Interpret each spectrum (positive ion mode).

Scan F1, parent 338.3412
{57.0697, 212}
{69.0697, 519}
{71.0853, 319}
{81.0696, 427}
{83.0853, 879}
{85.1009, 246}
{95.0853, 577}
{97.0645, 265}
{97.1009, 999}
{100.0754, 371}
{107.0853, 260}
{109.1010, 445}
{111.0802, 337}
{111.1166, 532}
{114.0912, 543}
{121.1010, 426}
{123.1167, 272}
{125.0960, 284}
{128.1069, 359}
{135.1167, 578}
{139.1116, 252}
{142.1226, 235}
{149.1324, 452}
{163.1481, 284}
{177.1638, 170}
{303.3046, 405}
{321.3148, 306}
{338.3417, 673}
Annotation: Ion C22H44NO+, likely [M+H]+ of C22H43NO; structure open. Retention time: 22.1 min.
Peak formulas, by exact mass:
  m/z 338.3417 precursor
  m/z 321.3148 C22H41O+
  m/z 303.3046 C22H39+
  m/z 177.1638 C13H21+
  m/z 163.1481 C12H19+
  m/z 149.1324 C11H17+
  m/z 142.1226 C8H16NO+
  m/z 139.1116 C9H15O+
  m/z 135.1167 C10H15+
  m/z 128.1069 C7H14NO+
  m/z 125.0960 C8H13O+
  m/z 123.1167 C9H15+
  m/z 121.1010 C9H13+
  m/z 114.0912 C6H12NO+
  m/z 111.1166 C8H15+
  m/z 111.0802 C7H11O+
  m/z 109.1010 C8H13+
  m/z 107.0853 C8H11+
  m/z 100.0754 C5H10NO+
  m/z 97.1009 C7H13+
  m/z 97.0645 C6H9O+
  m/z 95.0853 C7H11+
  m/z 85.1009 C6H13+
  m/z 83.0853 C6H11+
  m/z 81.0696 C6H9+
  m/z 71.0853 C5H11+
  m/z 69.0697 C5H9+
  m/z 57.0697 C4H9+

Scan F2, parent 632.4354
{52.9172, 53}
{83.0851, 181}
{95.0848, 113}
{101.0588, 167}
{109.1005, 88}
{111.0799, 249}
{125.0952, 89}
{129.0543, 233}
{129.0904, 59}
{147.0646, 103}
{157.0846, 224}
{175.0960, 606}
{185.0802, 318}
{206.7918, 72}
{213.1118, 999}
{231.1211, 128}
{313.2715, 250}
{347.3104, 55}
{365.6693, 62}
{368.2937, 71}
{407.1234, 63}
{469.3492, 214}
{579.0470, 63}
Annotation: Tentative composition C33H62NO10+. Retention time: 21.2 min.
Peak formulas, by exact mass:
  m/z 231.1211 C11H19O5+
  m/z 213.1118 C11H17O4+
  m/z 185.0802 C9H13O4+
  m/z 175.0960 C8H15O4+
  m/z 157.0846 C8H13O3+
  m/z 147.0646 C6H11O4+
  m/z 129.0904 C7H13O2+
  m/z 129.0543 C6H9O3+
  m/z 125.0952 C8H13O+
  m/z 111.0799 C7H11O+
  m/z 109.1005 C8H13+
  m/z 101.0588 C5H9O2+
  m/z 95.0848 C7H11+
  m/z 83.0851 C6H11+

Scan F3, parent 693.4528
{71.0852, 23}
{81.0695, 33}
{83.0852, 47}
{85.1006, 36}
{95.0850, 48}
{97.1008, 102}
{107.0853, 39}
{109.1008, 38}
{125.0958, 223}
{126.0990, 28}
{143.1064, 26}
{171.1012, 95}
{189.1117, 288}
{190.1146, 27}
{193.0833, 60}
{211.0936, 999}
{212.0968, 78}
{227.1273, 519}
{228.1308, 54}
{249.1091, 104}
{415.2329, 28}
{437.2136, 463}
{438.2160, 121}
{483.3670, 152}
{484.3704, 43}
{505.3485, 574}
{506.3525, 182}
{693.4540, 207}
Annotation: Tentative composition C37H66NaO10+. Retention time: 21.8 min.
Peak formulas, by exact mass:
  m/z 693.4540 precursor
  m/z 505.3485 C28H50NaO6+
  m/z 483.3670 C28H51O6+
  m/z 437.2136 C21H34NaO8+
  m/z 249.1091 C12H18NaO4+
  m/z 227.1273 C12H19O4+
  m/z 211.0936 C9H16NaO4+
  m/z 193.0833 C9H14NaO3+
  m/z 189.1117 C9H17O4+
  m/z 171.1012 C9H15O3+
  m/z 125.0958 C8H13O+
  m/z 97.1008 C7H13+
  m/z 95.0850 C7H11+
  m/z 83.0852 C6H11+

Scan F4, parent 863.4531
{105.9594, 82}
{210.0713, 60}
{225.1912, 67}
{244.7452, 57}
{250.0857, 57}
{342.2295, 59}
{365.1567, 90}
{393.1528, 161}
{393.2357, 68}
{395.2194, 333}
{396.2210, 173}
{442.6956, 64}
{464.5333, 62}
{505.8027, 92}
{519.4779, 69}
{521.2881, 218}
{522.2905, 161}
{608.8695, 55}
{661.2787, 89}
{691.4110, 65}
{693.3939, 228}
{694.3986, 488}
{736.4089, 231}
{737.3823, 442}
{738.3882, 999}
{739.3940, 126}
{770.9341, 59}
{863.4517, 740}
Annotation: Ion formula C47H68NaO13+; adduct and structure open. Another ion of the same compound would help confirm this. Retention time: 21.0 min.

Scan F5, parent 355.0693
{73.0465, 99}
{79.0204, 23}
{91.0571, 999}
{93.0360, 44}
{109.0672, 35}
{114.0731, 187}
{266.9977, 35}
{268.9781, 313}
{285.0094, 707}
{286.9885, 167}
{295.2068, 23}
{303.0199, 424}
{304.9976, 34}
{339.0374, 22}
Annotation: Reads as siloxane background ion. Retention time: 21.8 min.

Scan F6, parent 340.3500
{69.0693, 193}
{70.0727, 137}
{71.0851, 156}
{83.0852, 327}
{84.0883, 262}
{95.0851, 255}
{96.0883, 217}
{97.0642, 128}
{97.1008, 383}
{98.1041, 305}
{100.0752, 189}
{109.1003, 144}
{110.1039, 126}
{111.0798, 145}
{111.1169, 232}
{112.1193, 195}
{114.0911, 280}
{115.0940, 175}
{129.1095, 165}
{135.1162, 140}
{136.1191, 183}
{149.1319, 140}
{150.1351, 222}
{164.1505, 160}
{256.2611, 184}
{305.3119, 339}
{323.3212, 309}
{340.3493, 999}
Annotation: Mass differences fit H2O + NH3 to 305.3119. By mass alone: 135.1162 C10H15+, 114.0911 C6H12NO+, 111.1169 C8H15+, 111.0798 C7H11O+, 100.0752 C5H10NO+, 97.1008 C7H13+, 97.0642 C6H9O+, 95.0851 C7H11+, 83.0852 C6H11+, 71.0851 C5H11+, 69.0693 C5H9+. Retention time: 22.2 min.

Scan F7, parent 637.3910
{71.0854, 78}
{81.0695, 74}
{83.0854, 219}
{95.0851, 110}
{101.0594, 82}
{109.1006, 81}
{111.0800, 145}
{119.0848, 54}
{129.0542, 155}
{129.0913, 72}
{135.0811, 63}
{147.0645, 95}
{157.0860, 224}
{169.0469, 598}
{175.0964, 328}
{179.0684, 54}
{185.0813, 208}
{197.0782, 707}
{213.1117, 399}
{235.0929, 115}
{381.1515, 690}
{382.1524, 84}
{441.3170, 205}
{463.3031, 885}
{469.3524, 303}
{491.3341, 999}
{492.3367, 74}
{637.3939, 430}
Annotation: Tentative composition C33H58NaO10+. Retention time: 21.2 min.
Peak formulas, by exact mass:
  m/z 637.3939 precursor
  m/z 491.3341 C27H48NaO6+
  m/z 469.3524 C27H49O6+
  m/z 441.3170 C23H46NaO6+
  m/z 381.1515 C17H26NaO8+
  m/z 235.0929 C11H16NaO4+
  m/z 213.1117 C11H17O4+
  m/z 197.0782 C8H14NaO4+
  m/z 185.0813 C9H13O4+
  m/z 179.0684 C8H12NaO3+
  m/z 175.0964 C8H15O4+
  m/z 169.0469 C6H10NaO4+
  m/z 157.0860 C8H13O3+
  m/z 147.0645 C6H11O4+
  m/z 135.0811 C9H11O+
  m/z 129.0913 C7H13O2+
  m/z 129.0542 C6H9O3+
  m/z 119.0848 C9H11+
  m/z 111.0800 C7H11O+
  m/z 109.1006 C8H13+
  m/z 101.0594 C5H9O2+
  m/z 95.0851 C7H11+
  m/z 83.0854 C6H11+
  m/z 81.0695 C6H9+
  m/z 71.0854 C5H11+

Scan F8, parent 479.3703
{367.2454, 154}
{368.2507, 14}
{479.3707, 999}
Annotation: Tentative composition C27H52NaO5+. Retention time: 22.1 min.
Peak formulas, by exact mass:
  m/z 479.3707 precursor
  m/z 367.2454 C19H36NaO5+

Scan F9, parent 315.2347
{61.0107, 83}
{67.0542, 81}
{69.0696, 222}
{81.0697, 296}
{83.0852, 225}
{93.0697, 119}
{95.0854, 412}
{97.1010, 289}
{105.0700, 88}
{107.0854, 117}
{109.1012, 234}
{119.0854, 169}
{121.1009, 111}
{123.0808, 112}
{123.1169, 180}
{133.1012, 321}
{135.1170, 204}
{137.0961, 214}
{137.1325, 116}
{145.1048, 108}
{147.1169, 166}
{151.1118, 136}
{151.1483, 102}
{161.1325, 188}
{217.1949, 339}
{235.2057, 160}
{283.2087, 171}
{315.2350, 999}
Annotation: Candidate ion formulas, none certain: C18H35O2S+ (score 0.86, explains 95%). Assuming C18H35O2S+: peaks explained: 283.2087 C17H31OS+, 235.2057 C16H27O+, 217.1949 C16H25+, 161.1325 C12H17+, 151.1483 C11H19+, 151.1118 C10H15O+, 147.1169 C11H15+, 145.1048 C8H17S+, 137.1325 C10H17+, 137.0961 C9H13O+, 135.1170 C10H15+, 133.1012 C10H13+, 123.1169 C9H15+, 123.0808 C8H11O+, 121.1009 C9H13+, 119.0854 C9H11+, 109.1012 C8H13+, 107.0854 C8H11+, 105.0700 C8H9+, 97.1010 C7H13+, 95.0854 C7H11+, 93.0697 C7H9+, 83.0852 C6H11+, 81.0697 C6H9+, 69.0696 C5H9+, 67.0542 C5H7+, 61.0107 C2H5S+. Mass differences fit CH4O to 283.2087. Retention time: 21.4 min.

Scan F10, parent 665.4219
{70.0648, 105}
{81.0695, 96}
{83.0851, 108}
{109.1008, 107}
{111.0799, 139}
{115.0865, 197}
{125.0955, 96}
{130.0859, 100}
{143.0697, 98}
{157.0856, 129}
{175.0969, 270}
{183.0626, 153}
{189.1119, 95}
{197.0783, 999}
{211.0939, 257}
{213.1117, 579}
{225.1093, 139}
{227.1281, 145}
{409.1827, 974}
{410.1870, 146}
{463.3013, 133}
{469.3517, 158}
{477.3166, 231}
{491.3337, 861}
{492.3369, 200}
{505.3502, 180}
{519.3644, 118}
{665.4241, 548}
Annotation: Mass differences fit C6H10O4 to 519.3644. By mass alone: 157.0856 C8H13O3+, 143.0697 C7H11O3+, 130.0859 C6H12NO2+, 125.0955 C8H13O+, 115.0865 C5H11N2O+, 111.0799 C7H11O+, 109.1008 C8H13+, 83.0851 C6H11+, 81.0695 C6H9+, 70.0648 C4H8N+. Retention time: 21.5 min.

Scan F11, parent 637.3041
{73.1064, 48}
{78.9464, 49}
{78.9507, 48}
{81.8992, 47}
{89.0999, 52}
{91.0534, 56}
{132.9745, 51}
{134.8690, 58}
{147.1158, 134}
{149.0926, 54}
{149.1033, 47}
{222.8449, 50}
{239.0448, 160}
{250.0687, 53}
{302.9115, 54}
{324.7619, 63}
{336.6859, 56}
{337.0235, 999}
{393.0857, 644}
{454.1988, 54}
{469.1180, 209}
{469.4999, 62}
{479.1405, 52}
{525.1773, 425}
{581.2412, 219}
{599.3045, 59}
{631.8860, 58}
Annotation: Ion C33H51O8P2+, likely [M+H]+ of C33H50O8P2; structure open. Retention time: 20.9 min.
Candidates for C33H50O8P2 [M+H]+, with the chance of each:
  CC(C)(C)c1ccc(OP2(=O)OCC3(CO2)COP(=O)(Oc2ccc(C(C)(C)C)cc2C(C)(C)C)OC3)c(C(C)(C)C)c1 48%
  not listed 52%
Peak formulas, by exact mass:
  m/z 581.2412 C29H43O8P2+
  m/z 525.1773 C25H35O8P2+
  m/z 393.0857 C15H23O8P2+
  m/z 337.0235 C11H15O8P2+
  m/z 239.0448 C4H17O7P2+
  m/z 147.1158 C11H15+
  m/z 91.0534 C7H7+

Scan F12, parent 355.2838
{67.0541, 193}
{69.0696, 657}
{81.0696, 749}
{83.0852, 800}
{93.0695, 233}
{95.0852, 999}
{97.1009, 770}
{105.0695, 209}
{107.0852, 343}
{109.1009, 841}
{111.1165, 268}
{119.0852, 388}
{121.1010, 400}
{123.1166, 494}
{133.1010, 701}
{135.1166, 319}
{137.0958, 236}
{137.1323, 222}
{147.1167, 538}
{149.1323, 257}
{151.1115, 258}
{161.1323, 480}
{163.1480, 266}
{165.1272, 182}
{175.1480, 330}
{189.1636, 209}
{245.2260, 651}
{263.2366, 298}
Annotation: Ion C21H39O4+, likely [M+H]+ of C21H38O4; structure open. Retention time: 21.2 min.
Peak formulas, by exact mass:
  m/z 263.2366 C18H31O+
  m/z 245.2260 C18H29+
  m/z 189.1636 C14H21+
  m/z 175.1480 C13H19+
  m/z 165.1272 C11H17O+
  m/z 163.1480 C12H19+
  m/z 161.1323 C12H17+
  m/z 151.1115 C10H15O+
  m/z 149.1323 C11H17+
  m/z 147.1167 C11H15+
  m/z 137.1323 C10H17+
  m/z 137.0958 C9H13O+
  m/z 135.1166 C10H15+
  m/z 133.1010 C10H13+
  m/z 123.1166 C9H15+
  m/z 121.1010 C9H13+
  m/z 119.0852 C9H11+
  m/z 111.1165 C8H15+
  m/z 109.1009 C8H13+
  m/z 107.0852 C8H11+
  m/z 105.0695 C8H9+
  m/z 97.1009 C7H13+
  m/z 95.0852 C7H11+
  m/z 93.0695 C7H9+
  m/z 83.0852 C6H11+
  m/z 81.0696 C6H9+
  m/z 69.0696 C5H9+
  m/z 67.0541 C5H7+

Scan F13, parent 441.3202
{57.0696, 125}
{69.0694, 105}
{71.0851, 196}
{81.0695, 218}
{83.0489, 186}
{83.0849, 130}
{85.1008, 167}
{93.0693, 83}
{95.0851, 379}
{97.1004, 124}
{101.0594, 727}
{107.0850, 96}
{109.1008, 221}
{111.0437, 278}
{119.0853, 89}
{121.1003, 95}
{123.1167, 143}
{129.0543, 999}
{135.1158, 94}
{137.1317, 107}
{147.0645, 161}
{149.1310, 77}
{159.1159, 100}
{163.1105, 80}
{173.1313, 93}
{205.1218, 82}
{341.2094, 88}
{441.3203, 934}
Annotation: Tentative composition C25H45O6+. Retention time: 21.0 min.
Peak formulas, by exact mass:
  m/z 441.3203 precursor
  m/z 205.1218 C13H17O2+
  m/z 173.1313 C13H17+
  m/z 163.1105 C11H15O+
  m/z 159.1159 C12H15+
  m/z 147.0645 C6H11O4+
  m/z 137.1317 C10H17+
  m/z 135.1158 C10H15+
  m/z 129.0543 C6H9O3+
  m/z 123.1167 C9H15+
  m/z 121.1003 C9H13+
  m/z 119.0853 C9H11+
  m/z 111.0437 C6H7O2+
  m/z 109.1008 C8H13+
  m/z 107.0850 C8H11+
  m/z 101.0594 C5H9O2+
  m/z 97.1004 C7H13+
  m/z 95.0851 C7H11+
  m/z 93.0693 C7H9+
  m/z 85.1008 C6H13+
  m/z 83.0849 C6H11+
  m/z 83.0489 C5H7O+
  m/z 81.0695 C6H9+
  m/z 71.0851 C5H11+
  m/z 69.0694 C5H9+
  m/z 57.0696 C4H9+

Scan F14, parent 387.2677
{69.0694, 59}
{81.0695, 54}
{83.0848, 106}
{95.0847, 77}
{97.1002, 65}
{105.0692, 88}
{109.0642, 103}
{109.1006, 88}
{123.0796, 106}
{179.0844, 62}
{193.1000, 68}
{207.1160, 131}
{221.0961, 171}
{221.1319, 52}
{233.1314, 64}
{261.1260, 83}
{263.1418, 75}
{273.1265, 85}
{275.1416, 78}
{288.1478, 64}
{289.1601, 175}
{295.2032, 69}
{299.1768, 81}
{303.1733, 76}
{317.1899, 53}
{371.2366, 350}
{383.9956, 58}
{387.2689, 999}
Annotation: By mass alone: 109.1006 C8H13+, 109.0642 C7H9O+, 105.0692 C8H9+, 81.0695 C6H9+, 69.0694 C5H9+. Retention time: 22.1 min.

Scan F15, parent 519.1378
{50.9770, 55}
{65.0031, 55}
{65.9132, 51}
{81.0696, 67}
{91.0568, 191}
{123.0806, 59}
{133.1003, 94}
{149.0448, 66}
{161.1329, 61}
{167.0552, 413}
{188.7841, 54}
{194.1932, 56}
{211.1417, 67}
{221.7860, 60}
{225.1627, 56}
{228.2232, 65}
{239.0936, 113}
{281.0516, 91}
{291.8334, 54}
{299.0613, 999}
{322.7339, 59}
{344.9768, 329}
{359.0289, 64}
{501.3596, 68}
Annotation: Reads as siloxane background ion. Retention time: 21.1 min.

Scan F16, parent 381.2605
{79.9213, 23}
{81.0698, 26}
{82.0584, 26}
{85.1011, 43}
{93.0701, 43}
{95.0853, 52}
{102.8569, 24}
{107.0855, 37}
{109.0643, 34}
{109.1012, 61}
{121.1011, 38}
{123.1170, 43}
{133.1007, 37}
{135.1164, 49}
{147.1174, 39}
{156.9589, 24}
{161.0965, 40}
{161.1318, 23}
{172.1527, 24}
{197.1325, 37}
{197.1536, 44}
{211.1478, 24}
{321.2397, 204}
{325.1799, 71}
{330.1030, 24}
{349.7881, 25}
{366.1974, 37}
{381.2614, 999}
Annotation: Tentative composition C20H38NaO5+. Another ion of the same compound would help confirm this. Retention time: 20.9 min.
Peak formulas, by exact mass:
  m/z 381.2614 precursor
  m/z 321.2397 C18H34NaO3+
  m/z 197.1536 C12H21O2+
  m/z 197.1325 C15H17+
  m/z 161.1318 C12H17+
  m/z 161.0965 C11H13O+
  m/z 147.1174 C11H15+
  m/z 135.1164 C10H15+
  m/z 133.1007 C10H13+
  m/z 123.1170 C9H15+
  m/z 121.1011 C9H13+
  m/z 109.1012 C8H13+
  m/z 109.0643 C7H9O+
  m/z 107.0855 C8H11+
  m/z 95.0853 C7H11+
  m/z 93.0701 C7H9+
  m/z 85.1011 C6H13+
  m/z 81.0698 C6H9+

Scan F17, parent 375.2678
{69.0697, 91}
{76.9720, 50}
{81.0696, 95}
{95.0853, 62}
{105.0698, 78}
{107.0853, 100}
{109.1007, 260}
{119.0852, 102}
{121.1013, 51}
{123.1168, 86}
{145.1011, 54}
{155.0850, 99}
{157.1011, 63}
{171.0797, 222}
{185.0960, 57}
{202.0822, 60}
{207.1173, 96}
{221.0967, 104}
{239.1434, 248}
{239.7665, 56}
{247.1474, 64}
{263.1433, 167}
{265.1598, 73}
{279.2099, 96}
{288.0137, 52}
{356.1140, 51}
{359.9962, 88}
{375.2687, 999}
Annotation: Tentative composition C27H35O+. This scan alone may not settle the call. Retention time: 22.0 min.
Peak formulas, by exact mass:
  m/z 375.2687 precursor
  m/z 279.2099 C21H27+
  m/z 263.1433 C19H19O+
  m/z 247.1474 C19H19+
  m/z 239.1434 C17H19O+
  m/z 207.1173 C16H15+
  m/z 185.0960 C13H13O+
  m/z 171.0797 C12H11O+
  m/z 157.1011 C12H13+
  m/z 155.0850 C12H11+
  m/z 145.1011 C11H13+
  m/z 123.1168 C9H15+
  m/z 121.1013 C9H13+
  m/z 119.0852 C9H11+
  m/z 109.1007 C8H13+
  m/z 107.0853 C8H11+
  m/z 105.0698 C8H9+
  m/z 95.0853 C7H11+
  m/z 81.0696 C6H9+
  m/z 69.0697 C5H9+

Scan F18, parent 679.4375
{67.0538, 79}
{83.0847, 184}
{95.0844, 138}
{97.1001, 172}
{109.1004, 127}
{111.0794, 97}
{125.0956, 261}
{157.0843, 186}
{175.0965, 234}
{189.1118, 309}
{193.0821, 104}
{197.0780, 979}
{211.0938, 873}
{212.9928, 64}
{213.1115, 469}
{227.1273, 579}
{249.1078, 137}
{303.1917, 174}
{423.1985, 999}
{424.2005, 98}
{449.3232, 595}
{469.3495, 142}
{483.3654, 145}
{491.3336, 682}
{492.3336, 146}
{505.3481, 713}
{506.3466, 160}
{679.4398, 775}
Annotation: Tentative composition C36H64NaO10+. Retention time: 21.6 min.
Peak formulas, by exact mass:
  m/z 679.4398 precursor
  m/z 505.3481 C28H50NaO6+
  m/z 491.3336 C27H48NaO6+
  m/z 469.3495 C25H50NaO6+
  m/z 449.3232 C25H46NaO5+
  m/z 423.1985 C20H32NaO8+
  m/z 303.1917 C17H28NaO3+
  m/z 227.1273 C12H19O4+
  m/z 213.1115 C11H17O4+
  m/z 211.0938 C9H16NaO4+
  m/z 197.0780 C8H14NaO4+
  m/z 193.0821 C9H14NaO3+
  m/z 189.1118 C9H17O4+
  m/z 175.0965 C8H15O4+
  m/z 125.0956 C8H13O+
  m/z 111.0794 C7H11O+
  m/z 109.1004 C8H13+
  m/z 97.1001 C7H13+
  m/z 95.0844 C7H11+
  m/z 83.0847 C6H11+
  m/z 67.0538 C5H7+

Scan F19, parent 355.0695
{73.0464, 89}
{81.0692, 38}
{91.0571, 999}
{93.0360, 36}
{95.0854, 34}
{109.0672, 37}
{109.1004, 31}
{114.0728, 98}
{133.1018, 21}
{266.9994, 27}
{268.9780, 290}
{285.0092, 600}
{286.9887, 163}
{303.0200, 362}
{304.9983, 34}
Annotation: Reads as siloxane background ion. Retention time: 21.1 min.

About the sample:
Source given for the study: environmental samples
Acquired on: Q Exactive
Preparation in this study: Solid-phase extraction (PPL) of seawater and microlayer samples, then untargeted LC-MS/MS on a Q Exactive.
Material: dissolved organic matter
Extract: solid-phase extraction (PPL)
Setting: seaspray mesocosm
Project: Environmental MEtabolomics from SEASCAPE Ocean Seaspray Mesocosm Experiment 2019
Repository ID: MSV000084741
